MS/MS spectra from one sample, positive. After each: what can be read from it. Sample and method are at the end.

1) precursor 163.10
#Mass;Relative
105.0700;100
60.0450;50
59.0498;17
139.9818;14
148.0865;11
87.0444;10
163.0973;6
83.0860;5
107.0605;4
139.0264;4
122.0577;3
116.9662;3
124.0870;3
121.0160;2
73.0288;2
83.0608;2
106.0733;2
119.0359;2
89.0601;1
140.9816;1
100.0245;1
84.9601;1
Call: Low-mass fragments fit 105.0700 C8H9+. No formula scored well. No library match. RT = 11.7 min

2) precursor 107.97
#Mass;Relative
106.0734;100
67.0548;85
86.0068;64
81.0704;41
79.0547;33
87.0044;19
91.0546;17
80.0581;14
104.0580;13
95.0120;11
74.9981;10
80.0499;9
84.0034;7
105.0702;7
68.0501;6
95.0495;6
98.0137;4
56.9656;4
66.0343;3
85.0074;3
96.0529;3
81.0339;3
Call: No formula scored well. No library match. RT = 11.7 min

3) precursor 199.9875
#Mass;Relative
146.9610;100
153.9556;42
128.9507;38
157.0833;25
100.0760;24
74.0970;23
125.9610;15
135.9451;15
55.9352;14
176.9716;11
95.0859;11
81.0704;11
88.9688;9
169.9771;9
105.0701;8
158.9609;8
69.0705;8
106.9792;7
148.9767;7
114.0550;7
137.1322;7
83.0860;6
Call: Likely inorganic or metal-containing ion. Confidence 0.80. RT = 11.7 min

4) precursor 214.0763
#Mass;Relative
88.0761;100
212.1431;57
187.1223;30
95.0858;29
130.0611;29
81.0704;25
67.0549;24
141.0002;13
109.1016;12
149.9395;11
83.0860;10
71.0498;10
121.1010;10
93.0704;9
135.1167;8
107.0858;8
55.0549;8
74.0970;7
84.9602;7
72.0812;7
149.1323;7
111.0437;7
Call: Low-mass fragments fit 135.1167 C10H15+, 109.1016 C8H13+, 107.0858 C8H11+, 95.0858 C7H11+, 93.0704 C7H9+, 88.0761 C4H10NO+, 83.0860 C6H11+, 81.0704 C6H9+, 74.0970 C4H12N+, 72.0812 C4H10N+, 71.0498 C4H7O+, 67.0549 C5H7+, 55.0549 C4H7+. No formula scored well. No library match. RT = 11.7 min

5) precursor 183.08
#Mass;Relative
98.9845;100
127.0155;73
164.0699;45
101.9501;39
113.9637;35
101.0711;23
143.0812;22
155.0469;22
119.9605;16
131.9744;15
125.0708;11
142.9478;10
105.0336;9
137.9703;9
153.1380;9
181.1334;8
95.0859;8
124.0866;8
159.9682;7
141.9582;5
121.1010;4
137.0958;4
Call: Low-mass fragments fit 95.0859 C7H11+. No formula scored well. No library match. RT = 11.7 min

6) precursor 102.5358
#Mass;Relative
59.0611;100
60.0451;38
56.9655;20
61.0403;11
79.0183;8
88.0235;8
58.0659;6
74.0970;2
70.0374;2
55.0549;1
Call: No formula scored well. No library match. RT = 11.7 min

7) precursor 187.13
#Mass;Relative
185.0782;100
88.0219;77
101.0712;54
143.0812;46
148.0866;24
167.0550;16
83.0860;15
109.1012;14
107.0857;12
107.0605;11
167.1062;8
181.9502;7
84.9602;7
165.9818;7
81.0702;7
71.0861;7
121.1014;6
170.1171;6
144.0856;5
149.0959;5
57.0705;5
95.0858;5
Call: No formula scored well. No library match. RT = 11.8 min

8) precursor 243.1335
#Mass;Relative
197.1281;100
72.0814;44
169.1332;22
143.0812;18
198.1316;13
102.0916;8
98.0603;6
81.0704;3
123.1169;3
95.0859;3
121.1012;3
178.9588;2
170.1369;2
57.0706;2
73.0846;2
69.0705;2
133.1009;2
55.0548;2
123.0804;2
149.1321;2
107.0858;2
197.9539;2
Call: Low-mass fragments fit 102.0916 C5H12NO+, 98.0603 C5H8NO+, 72.0814 C4H10N+. No formula scored well. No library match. RT = 11.8 min

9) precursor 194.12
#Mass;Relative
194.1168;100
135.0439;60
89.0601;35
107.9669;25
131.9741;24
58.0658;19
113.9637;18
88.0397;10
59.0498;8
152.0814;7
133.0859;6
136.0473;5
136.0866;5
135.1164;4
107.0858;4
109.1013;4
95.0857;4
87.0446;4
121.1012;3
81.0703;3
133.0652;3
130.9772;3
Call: Low-mass fragments fit 89.0601 C4H9O2+, 87.0446 C4H7O2+, 59.0498 C3H7O+, 58.0658 C3H8N+. Commonly read as 89.0601 (polyethylene glycol unit), though other structures fit. No formula scored well. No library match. RT = 11.8 min

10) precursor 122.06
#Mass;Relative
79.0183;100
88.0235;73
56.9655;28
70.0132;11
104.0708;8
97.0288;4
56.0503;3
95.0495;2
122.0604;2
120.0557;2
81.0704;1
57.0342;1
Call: Low-mass fragments fit 79.0183 C5H3O+. No formula scored well. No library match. RT = 11.8 min

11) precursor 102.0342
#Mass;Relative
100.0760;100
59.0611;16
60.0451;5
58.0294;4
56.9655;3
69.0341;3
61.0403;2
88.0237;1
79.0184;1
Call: No formula scored well. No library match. RT = 11.8 min

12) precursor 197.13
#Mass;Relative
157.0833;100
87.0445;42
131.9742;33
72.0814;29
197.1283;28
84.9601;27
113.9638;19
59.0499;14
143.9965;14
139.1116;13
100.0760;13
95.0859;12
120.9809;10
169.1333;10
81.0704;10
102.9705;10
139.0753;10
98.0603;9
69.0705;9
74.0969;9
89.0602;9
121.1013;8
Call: Low-mass fragments fit 121.1013 C9H13+, 100.0760 C5H10NO+, 98.0603 C5H8NO+, 95.0859 C7H11+, 89.0602 C4H9O2+, 87.0445 C4H7O2+, 81.0704 C6H9+, 74.0969 C4H12N+, 72.0814 C4H10N+, 69.0705 C5H9+, 59.0499 C3H7O+. No formula scored well. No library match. RT = 11.8 min

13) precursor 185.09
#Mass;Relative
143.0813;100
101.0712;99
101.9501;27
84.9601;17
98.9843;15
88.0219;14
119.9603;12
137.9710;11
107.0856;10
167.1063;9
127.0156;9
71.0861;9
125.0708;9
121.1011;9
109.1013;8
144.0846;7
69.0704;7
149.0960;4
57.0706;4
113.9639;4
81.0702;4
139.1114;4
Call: Low-mass fragments fit 143.0813 C6H11N2O2+, 101.0712 C4H9N2O+. No formula scored well. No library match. RT = 11.8 min

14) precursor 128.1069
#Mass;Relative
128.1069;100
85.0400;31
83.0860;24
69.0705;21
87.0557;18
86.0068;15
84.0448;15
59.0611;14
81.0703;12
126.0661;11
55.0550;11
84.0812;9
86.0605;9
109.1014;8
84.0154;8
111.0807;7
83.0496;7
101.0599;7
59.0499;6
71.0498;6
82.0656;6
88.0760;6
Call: Low-mass fragments fit 111.0807 C7H11O+, 88.0760 C4H10NO+, 86.0605 C4H8NO+, 84.0812 C5H10N+, 84.0448 C4H6NO+, 83.0860 C6H11+, 83.0496 C5H7O+, 82.0656 C5H8N+, 81.0703 C6H9+, 71.0498 C4H7O+, 69.0705 C5H9+, 59.0611 C2H7N2+, 59.0499 C3H7O+. Commonly read as 84.0812 (lysine or pipecolate immonium), 84.0448 (glutamate or glutamine fragment), though other structures fit. No formula scored well. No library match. RT = 11.8 min

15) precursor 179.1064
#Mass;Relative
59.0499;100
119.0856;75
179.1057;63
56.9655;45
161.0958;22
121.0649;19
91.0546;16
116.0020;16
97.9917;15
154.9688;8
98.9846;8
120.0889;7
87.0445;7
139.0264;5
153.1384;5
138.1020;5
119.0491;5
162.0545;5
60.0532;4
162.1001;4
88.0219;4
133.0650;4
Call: Low-mass fragments fit 121.0649 C8H9O+, 119.0856 C9H11+, 91.0546 C7H7+, 87.0445 C4H7O2+, 59.0499 C3H7O+. Commonly read as 91.0546 (benzyl or tropylium), though other structures fit. No formula scored well. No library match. RT = 11.8 min

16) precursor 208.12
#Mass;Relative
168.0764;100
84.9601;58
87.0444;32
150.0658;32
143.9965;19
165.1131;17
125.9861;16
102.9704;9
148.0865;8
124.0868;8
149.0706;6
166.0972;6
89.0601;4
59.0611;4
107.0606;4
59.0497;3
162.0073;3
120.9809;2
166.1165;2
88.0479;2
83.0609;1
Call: Low-mass fragments fit 124.0868 C6H10N3+, 87.0444 C4H7O2+. No formula scored well. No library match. RT = 11.9 min

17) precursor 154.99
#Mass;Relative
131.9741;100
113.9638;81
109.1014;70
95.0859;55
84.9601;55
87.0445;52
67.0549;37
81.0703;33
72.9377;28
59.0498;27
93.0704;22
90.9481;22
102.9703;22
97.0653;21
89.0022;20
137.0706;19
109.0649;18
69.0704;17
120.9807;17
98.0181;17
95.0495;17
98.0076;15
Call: No formula scored well. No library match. RT = 11.9 min

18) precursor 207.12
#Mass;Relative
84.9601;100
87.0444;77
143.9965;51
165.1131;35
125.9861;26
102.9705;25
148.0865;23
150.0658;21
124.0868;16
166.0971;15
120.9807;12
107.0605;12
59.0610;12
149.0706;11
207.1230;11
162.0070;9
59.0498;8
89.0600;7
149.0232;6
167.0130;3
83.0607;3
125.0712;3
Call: Low-mass fragments fit 124.0868 C6H10N3+. No formula scored well. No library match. RT = 11.9 min

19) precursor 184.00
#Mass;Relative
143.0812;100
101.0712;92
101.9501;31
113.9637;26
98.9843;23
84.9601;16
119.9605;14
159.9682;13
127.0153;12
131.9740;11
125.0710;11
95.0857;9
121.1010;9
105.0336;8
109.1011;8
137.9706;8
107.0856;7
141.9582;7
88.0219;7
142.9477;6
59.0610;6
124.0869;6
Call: No formula scored well. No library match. RT = 11.9 min

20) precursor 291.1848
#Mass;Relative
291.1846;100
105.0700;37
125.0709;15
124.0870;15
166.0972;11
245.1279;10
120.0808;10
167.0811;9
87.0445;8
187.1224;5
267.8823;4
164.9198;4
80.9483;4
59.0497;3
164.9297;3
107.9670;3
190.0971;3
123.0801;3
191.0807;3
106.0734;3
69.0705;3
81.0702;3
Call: Low-mass fragments fit 120.0808 C8H10N+, 105.0700 C8H9+, 87.0445 C4H7O2+, 81.0702 C6H9+, 69.0705 C5H9+, 59.0497 C3H7O+. Commonly read as 120.0808 (phenylalanine immonium), though other structures fit. No formula scored well. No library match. RT = 11.9 min

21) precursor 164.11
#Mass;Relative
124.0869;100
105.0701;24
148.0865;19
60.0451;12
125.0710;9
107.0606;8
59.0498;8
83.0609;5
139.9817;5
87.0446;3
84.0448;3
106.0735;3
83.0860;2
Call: Low-mass fragments fit 60.0451 C2H6NO+, 59.0498 C3H7O+. No formula scored well. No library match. RT = 11.9 min

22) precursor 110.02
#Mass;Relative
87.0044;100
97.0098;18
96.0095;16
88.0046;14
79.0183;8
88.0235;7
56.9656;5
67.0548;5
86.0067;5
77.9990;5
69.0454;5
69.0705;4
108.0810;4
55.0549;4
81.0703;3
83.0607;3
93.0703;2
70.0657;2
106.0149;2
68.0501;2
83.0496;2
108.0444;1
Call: Reads as magnesium adduct ion (MgC2H4N3O+). This scan alone may not settle the call. Confidence 0.89. RT = 11.9 min

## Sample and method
Species: Nostoc punctiforme
Instrument: Q Exactive
Preparation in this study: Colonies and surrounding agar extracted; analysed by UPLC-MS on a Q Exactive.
Extract: colony and surrounding agar
Medium: BG11 agar (with nitrogen)
Genotype: wild type
Strain: ATCC 29133 (PCC 73102)
Dataset: Nostoc punctiforme ATCC 29133
Repository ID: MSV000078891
